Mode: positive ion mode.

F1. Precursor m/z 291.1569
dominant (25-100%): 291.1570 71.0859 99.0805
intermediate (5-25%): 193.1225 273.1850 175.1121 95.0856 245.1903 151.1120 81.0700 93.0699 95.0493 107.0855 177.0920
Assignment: C15H24NaO4+; most likely C15H24O4 as [M+Na]+. No structure assigned. Retention 4.8 min.
Peak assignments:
m/z 71.0859 C5H11+
m/z 81.0700 C6H9+
m/z 93.0699 C7H9+
m/z 95.0493 C6H7O+
m/z 95.0856 C7H11+
m/z 99.0805 C6H11O+
m/z 107.0855 C8H11+
m/z 151.1120 C10H15O+
m/z 175.1121 C12H15O+
m/z 177.0920 C11H13O2+
m/z 193.1225 C12H17O2+ (loss of C3H7NaO2)
m/z 291.1570 C15H24NaO4+ precursor

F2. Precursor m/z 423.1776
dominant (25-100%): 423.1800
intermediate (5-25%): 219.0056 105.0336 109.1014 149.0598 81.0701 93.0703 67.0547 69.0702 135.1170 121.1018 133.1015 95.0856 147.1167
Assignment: Tentative formulas, best first: C18H32O9P+ (100% of fragment height); C23H28NaO6+ (100% of fragment height). The first would be C18H31O9P as [M+H]+. Assuming C18H32O9P+: main product ions: 219.0056 C7H8O6P+, 149.0598 C9H9O2+, 147.1167 C11H15+, 135.1170 C10H15+, 133.1015 C10H13+, 121.1018 C9H13+, 109.1014 C8H13+, 105.0336 C7H5O+, 95.0856 C7H11+, 93.0703 C7H9+, 81.0701 C6H9+, 69.0702 C5H9+, 67.0547 C5H7+. Retention 4.8 min.

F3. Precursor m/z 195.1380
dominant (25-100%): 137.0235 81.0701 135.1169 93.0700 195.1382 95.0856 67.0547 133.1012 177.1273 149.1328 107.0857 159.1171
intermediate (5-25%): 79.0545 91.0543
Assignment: The ion is C12H19O2+. Retention 4.8 min.
Peak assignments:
m/z 67.0547 C5H7+
m/z 79.0545 C6H7+
m/z 81.0701 C6H9+
m/z 91.0543 C7H7+
m/z 93.0700 C7H9+
m/z 95.0856 C7H11+
m/z 107.0857 C8H11+ (loss of C4H8O2)
m/z 133.1012 C10H13+ (loss of C2H6O2)
m/z 135.1169 C10H15+ (loss of C2H4O2)
m/z 149.1328 C11H17+ (loss of CH2O2)
m/z 159.1171 C12H15+ (loss of 2 H2O)
m/z 177.1273 C12H17O+ (loss of H2O)
m/z 195.1382 C12H19O2+ precursor

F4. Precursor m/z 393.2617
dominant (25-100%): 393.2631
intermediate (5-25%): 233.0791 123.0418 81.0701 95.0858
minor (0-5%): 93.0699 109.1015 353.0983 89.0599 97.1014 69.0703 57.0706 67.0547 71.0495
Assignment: Fragments with one fitting formula: 109.1015 C8H13+, 97.1014 C7H13+, 95.0858 C7H11+, 93.0699 C7H9+, 89.0599 C4H9O2+, 81.0701 C6H9+, 71.0495 C4H7O+, 69.0703 C5H9+, 67.0547 C5H7+, 57.0706 C4H9+. Retention 5.0 min.

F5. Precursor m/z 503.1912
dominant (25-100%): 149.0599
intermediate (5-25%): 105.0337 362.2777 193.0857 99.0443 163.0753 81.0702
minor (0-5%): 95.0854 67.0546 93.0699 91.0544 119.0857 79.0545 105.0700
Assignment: C26H31O10+; most likely C26H30O10 as [M+H]+. No structure assigned. Retention 5.0 min.
Chance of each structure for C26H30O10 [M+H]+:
16% O=C(CCC(=O)OCCOCCOC(=O)c1ccccc1)OCCOCCOC(=O)c1ccccc1 (in silico)
84% other
Peak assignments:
m/z 67.0546 C5H7+
m/z 81.0702 C6H9+
m/z 91.0544 C7H7+
m/z 93.0699 C7H9+
m/z 95.0854 C7H11+
m/z 99.0443 C5H7O2+
m/z 105.0337 C7H5O+
m/z 119.0857 C9H11+
m/z 149.0599 C9H9O2+
m/z 163.0753 C10H11O2+
m/z 193.0857 C11H13O3+

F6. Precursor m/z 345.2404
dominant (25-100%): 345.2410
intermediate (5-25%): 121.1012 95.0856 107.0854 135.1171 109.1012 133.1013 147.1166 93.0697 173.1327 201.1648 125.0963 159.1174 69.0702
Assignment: Best ion formula, uncertain: C20H34NaO3+. Retention 5.0 min.
Peak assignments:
m/z 69.0702 C5H9+
m/z 93.0697 C7H9+
m/z 95.0856 C7H11+
m/z 107.0854 C8H11+
m/z 109.1012 C8H13+
m/z 121.1012 C9H13+
m/z 125.0963 C8H13O+
m/z 133.1013 C10H13+
m/z 135.1171 C10H15+
m/z 147.1166 C11H15+
m/z 159.1174 C12H15+
m/z 173.1327 C13H17+
m/z 201.1648 C15H21+
m/z 345.2410 C20H34NaO3+ precursor

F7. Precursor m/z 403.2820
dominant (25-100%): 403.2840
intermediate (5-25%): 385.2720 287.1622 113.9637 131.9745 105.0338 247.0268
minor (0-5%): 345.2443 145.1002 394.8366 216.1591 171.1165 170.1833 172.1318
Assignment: Neutral losses: H2O to 385.2720. Fragments with one fitting formula: 171.1165 C13H15+. Retention 5.1 min.

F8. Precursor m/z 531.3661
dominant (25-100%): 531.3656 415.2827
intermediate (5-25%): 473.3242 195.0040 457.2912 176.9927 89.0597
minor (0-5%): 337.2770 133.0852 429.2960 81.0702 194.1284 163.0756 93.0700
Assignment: Best ion formula, uncertain: C30H52NaO6+. Retention 5.2 min.
Chance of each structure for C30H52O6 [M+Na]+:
13% CCC(C)(C)C(=O)OC1CCC2(C)C(C1)CC(O)C1C2CC(O)C2(C)C(C(C)CCCOO)CCC12
6% CC1=C(CCC2C(C)(O)CCC3OC(C)(C)C(O)CCC32C)C(C)(CC=CC(C)(C)OO)C(O)CC1
5% C=C(OO)C(C)CCC1(C)C(CCC2C(C)(O)CCC3OC(C)(C)C(O)CCC32C)=C(C)CCC1O
76% other
Peak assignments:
m/z 81.0702 C6H9+
m/z 93.0700 C7H9+
m/z 163.0756 C10H11O2+
m/z 415.2827 C24H40NaO4+
m/z 457.2912 C26H42NaO5+ (loss of C4H10O)
m/z 473.3242 C27H46NaO5+ (loss of C3H6O)
m/z 531.3656 C30H52NaO6+ precursor

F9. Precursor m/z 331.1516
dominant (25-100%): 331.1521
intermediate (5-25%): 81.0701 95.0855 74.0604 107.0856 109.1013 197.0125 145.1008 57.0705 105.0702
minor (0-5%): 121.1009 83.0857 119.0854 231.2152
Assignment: Best ion formula, uncertain: C17H24NaO5+. Retention 5.2 min.
Peak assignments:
m/z 57.0705 C4H9+
m/z 81.0701 C6H9+
m/z 83.0857 C6H11+
m/z 95.0855 C7H11+
m/z 105.0702 C8H9+
m/z 107.0856 C8H11+
m/z 109.1013 C8H13+
m/z 119.0854 C9H11+
m/z 121.1009 C9H13+
m/z 145.1008 C11H13+
m/z 331.1521 C17H24NaO5+ precursor

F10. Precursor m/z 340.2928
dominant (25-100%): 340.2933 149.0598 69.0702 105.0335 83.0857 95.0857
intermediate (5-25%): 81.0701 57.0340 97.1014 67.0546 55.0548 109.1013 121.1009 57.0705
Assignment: The ion is C21H39O3+. What was isolated is the M+1 isotope of that ion. Retention 5.3 min.

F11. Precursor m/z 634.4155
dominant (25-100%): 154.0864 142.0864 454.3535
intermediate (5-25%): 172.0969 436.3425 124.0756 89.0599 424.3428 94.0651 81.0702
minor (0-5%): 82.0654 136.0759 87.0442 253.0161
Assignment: Neutral losses: C6H12O6 to 454.3535. Tentative formulas, best first: C32H60NO11+ (100% of fragment height). Assuming C32H60NO11+: fragment formulas: 454.3535 C26H48NO5+, 436.3425 C26H46NO4+, 424.3428 C25H46NO4+, 172.0969 C8H14NO3+, 154.0864 C8H12NO2+, 89.0599 C4H9O2+, 81.0702 C6H9+. Retention 5.4 min.

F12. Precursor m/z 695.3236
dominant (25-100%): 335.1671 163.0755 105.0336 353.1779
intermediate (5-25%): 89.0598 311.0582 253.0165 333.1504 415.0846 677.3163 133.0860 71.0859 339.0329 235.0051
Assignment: Fragments with one fitting formula: 133.0860 C6H13O3+, 89.0598 C4H9O2+, 71.0859 C5H11+. Tentative formulas, best first: C30H51N2O16+ (96% of fragment height). Retention 5.4 min.

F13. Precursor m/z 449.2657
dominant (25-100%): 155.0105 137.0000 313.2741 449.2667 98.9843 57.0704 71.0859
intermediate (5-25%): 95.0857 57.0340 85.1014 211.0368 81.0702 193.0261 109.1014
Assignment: Fragments with one fitting formula: 109.1014 C8H13+, 95.0857 C7H11+, 85.1014 C6H13+, 81.0702 C6H9+, 71.0859 C5H11+, 57.0704 C4H9+, 57.0340 C3H5O+. Tentative formulas, best first: C22H42O7P+ (100% of fragment height). Retention 5.4 min.

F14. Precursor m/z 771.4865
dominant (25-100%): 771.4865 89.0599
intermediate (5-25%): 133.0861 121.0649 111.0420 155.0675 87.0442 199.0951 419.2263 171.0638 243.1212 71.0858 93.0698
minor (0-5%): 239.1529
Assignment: C39H72NaO13+; most likely C39H72O13 as [M+Na]+. No structure assigned. Retention 5.6 min.
Chance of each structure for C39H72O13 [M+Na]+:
49% CCCCCCCCCc1ccc(OCCOCCOCCOCCOCCOCCOCCOCCOCCOCCOCCOCCO)cc1
51% other
Peak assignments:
m/z 71.0858 C5H11+
m/z 87.0442 C4H7O2+
m/z 89.0599 C4H9O2+
m/z 93.0698 C7H9+
m/z 111.0420 C4H8NaO2+
m/z 121.0649 C8H9O+
m/z 133.0861 C6H13O3+
m/z 155.0675 C6H12NaO3+
m/z 171.0638 C6H12NaO4+
m/z 199.0951 C8H16NaO4+
m/z 243.1212 C10H20NaO5+
m/z 419.2263 C18H36NaO9+
m/z 771.4865 C39H72NaO13+ precursor

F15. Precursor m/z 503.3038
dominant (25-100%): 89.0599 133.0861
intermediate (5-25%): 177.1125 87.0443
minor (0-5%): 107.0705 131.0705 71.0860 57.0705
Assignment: [M+H]+ of C22H46O12; best candidate, uncertain: undecaethylene glycol, OCCOCCOCCOCCOCCOCCOCCOCCOCCOCCOCCO. Likely class: Organooxygen compounds. Retention 5.8 min.
Chance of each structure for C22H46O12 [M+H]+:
57% undecaethylene glycol, OCCOCCOCCOCCOCCOCCOCCOCCOCCOCCOCCO
43% other
Peak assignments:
m/z 87.0443 C4H7O2+
m/z 89.0599 C4H9O2+
m/z 133.0861 C6H13O3+
m/z 177.1125 C8H17O4+

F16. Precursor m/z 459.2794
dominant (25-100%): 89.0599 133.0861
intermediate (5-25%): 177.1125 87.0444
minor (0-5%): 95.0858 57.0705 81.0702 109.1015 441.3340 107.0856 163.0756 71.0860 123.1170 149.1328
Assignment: [M+H]+ of C20H42O11, probably decaethylene glycol, OCCOCCOCCOCCOCCOCCOCCOCCOCCOCCO. Likely class: Organooxygen compounds. Retention 5.9 min.
Chance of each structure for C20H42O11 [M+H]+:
88% decaethylene glycol, OCCOCCOCCOCCOCCOCCOCCOCCOCCOCCO
12% other
Peak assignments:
m/z 87.0444 C4H7O2+
m/z 89.0599 C4H9O2+ (piece *CCOCCO)
m/z 95.0858 C7H11+
m/z 133.0861 C6H13O3+ (piece *CCOCCOCCO)
m/z 177.1125 C8H17O4+ (piece *CCOCCOCCOCCO)

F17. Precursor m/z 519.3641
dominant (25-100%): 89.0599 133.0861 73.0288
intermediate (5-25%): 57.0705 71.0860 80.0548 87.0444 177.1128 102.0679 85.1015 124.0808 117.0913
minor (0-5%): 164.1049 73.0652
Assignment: Fragments with one fitting formula: 133.0861 C6H13O3+, 117.0913 C6H13O2+, 89.0599 C4H9O2+, 87.0444 C4H7O2+, 85.1015 C6H13+, 73.0288 C3H5O2+, 71.0860 C5H11+, 57.0705 C4H9+. Tentative formulas, best first: C26H51N2O8+ (82% of fragment height). Retention 5.9 min.

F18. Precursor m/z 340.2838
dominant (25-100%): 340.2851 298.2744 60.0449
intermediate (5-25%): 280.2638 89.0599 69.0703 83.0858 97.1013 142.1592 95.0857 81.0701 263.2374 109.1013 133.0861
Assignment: C20H38NO3+; most likely C20H37NO3 as [M+H]+. No structure assigned. Retention 5.9 min.
Peak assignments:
m/z 60.0449 C2H6NO+
m/z 69.0703 C5H9+
m/z 81.0701 C6H9+
m/z 83.0858 C6H11+
m/z 95.0857 C7H11+
m/z 97.1013 C7H13+
m/z 109.1013 C8H13+
m/z 142.1592 C9H20N+
m/z 263.2374 C18H31O+ (loss of C2H7NO2)
m/z 280.2638 C18H34NO+ (loss of C2H4O2)
m/z 298.2744 C18H36NO2+ (loss of C2H2O)
m/z 340.2851 C20H38NO3+ precursor

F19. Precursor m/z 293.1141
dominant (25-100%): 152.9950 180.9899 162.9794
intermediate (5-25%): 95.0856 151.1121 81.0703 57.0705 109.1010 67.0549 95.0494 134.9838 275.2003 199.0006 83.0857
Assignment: Fragments with one fitting formula: 151.1121 C10H15O+, 109.1010 C8H13+, 95.0856 C7H11+, 95.0494 C6H7O+, 83.0857 C6H11+, 81.0703 C6H9+, 67.0549 C5H7+, 57.0705 C4H9+. Tentative formulas, best first: C12H22O6P+ (90% of fragment height). Retention 6.0 min.

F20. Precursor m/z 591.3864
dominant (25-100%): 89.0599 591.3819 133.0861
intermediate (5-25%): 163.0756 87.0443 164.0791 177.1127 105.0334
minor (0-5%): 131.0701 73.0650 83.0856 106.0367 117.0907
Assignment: Fragments with one fitting formula: 133.0861 C6H13O3+, 89.0599 C4H9O2+, 87.0443 C4H7O2+. Tentative formulas, best first: C29H55N2O10+ (82% of fragment height). Retention 6.0 min.

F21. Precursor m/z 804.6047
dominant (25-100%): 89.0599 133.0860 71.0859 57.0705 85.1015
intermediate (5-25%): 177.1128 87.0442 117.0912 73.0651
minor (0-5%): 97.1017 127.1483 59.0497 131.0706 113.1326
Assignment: Tentatively CCCCCCCCCCCCCCOCCOCCOCCOCCOCCOCCOCCOCCOCCOCCOCCOCCOCCO or a related isomer (C40H82O14, [M+NH4]+). Likely class: Organooxygen compounds. Retention 6.1 min.
Chance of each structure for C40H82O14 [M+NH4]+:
52% CCCCCCCCCCCCCCOCCOCCOCCOCCOCCOCCOCCOCCOCCOCCOCCOCCOCCO
48% other
Peak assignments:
m/z 57.0705 C4H9+
m/z 71.0859 C5H11+
m/z 73.0651 C4H9O+
m/z 85.1015 C6H13+
m/z 87.0442 C4H7O2+
m/z 89.0599 C4H9O2+
m/z 117.0912 C6H13O2+
m/z 133.0860 C6H13O3+
m/z 177.1128 C8H17O4+

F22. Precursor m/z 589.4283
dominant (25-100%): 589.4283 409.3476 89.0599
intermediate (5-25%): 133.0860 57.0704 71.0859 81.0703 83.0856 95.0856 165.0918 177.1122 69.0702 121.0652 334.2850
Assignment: C30H62NaO9+; most likely C30H62O9 as [M+Na]+. No structure assigned. This ion alone may not settle the call. Retention 6.3 min.
Peak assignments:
m/z 57.0704 C4H9+
m/z 69.0702 C5H9+
m/z 71.0859 C5H11+
m/z 81.0703 C6H9+
m/z 83.0856 C6H11+
m/z 89.0599 C4H9O2+
m/z 95.0856 C7H11+
m/z 121.0652 C8H9O+
m/z 133.0860 C6H13O3+
m/z 165.0918 C10H13O2+
m/z 177.1122 C8H17O4+
m/z 589.4283 C30H62NaO9+ precursor

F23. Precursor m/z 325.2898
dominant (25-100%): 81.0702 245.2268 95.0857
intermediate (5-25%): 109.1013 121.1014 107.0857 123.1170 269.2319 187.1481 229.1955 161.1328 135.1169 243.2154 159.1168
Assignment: Tentative formulas, best first: C24H37+ (92% of fragment height). Assuming C24H37+: peaks explained: 245.2268 C18H29+, 229.1955 C17H25+, 187.1481 C14H19+, 161.1328 C12H17+, 159.1168 C12H15+, 135.1169 C10H15+, 123.1170 C9H15+, 121.1014 C9H13+, 109.1013 C8H13+, 107.0857 C8H11+, 95.0857 C7H11+, 81.0702 C6H9+. Retention 6.3 min.

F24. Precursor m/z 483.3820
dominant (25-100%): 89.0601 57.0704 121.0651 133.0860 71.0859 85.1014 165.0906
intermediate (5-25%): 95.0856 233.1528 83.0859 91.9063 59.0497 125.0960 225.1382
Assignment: Fragments with one fitting formula: 133.0860 C6H13O3+, 125.0960 C8H13O+, 121.0651 C8H9O+, 95.0856 C7H11+, 89.0601 C4H9O2+, 85.1014 C6H13+, 83.0859 C6H11+, 71.0859 C5H11+, 59.0497 C3H7O+, 57.0704 C4H9+. Retention 6.4 min.

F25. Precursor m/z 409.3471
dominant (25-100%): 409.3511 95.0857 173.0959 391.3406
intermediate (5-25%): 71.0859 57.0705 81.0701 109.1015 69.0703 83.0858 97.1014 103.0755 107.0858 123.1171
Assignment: Fragments with one fitting formula: 123.1171 C9H15+, 109.1015 C8H13+, 107.0858 C8H11+, 103.0755 C5H11O2+, 97.1014 C7H13+, 95.0857 C7H11+, 83.0858 C6H11+, 81.0701 C6H9+, 71.0859 C5H11+, 69.0703 C5H9+, 57.0705 C4H9+. Retention 6.5 min.

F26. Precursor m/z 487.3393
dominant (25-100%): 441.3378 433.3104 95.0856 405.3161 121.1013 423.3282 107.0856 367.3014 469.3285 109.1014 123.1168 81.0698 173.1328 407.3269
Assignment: Best ion formula, uncertain: C28H48NaO5+. This ion alone may not settle the call. Retention 6.6 min.
Peak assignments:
m/z 81.0698 C6H9+
m/z 95.0856 C7H11+
m/z 107.0856 C8H11+
m/z 109.1014 C8H13+
m/z 121.1013 C9H13+
m/z 123.1168 C9H15+
m/z 173.1328 C13H17+
m/z 367.3014 C26H39O+
m/z 469.3285 C28H46NaO4+ (loss of H2O)

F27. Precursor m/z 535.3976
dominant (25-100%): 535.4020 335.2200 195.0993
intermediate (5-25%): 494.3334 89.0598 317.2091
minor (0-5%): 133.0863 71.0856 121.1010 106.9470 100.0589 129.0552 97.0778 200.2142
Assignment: Fragments with one fitting formula: 133.0863 C6H13O3+, 89.0598 C4H9O2+. Tentative formulas, best first: C30H56NaO6+ (79% of fragment height). Retention 6.7 min.

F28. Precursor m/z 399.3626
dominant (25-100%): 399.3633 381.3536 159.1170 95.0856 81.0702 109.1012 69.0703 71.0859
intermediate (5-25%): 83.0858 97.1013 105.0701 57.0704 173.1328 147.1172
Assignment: The ion is C28H47O+. Retention 6.7 min.
Peak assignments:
m/z 57.0704 C4H9+
m/z 69.0703 C5H9+
m/z 71.0859 C5H11+
m/z 81.0702 C6H9+
m/z 83.0858 C6H11+
m/z 95.0856 C7H11+
m/z 97.1013 C7H13+
m/z 105.0701 C8H9+
m/z 109.1012 C8H13+
m/z 147.1172 C11H15+
m/z 159.1170 C12H15+
m/z 173.1328 C13H17+
m/z 399.3633 C28H47O+ precursor

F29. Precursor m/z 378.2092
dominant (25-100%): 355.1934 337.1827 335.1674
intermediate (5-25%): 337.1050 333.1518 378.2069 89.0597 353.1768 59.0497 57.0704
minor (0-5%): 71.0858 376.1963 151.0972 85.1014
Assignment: Neutral losses: C2H7N to 333.1518. Fragments with one fitting formula: 89.0597 C4H9O2+, 59.0497 C3H7O+, 57.0704 C4H9+. Retention 6.8 min.

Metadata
Species: Homo sapiens
Acquired on: Q Exactive
Run details: extract: methanol-water (4:1); clinical group: Staphylococcus aureus device infection; method: C18 reverse phase, positive ESI, Q Exactive; material: saliva swab; treatment: bacteriophage therapy with antibiotics; time: day 2
Project: Bacteriophage
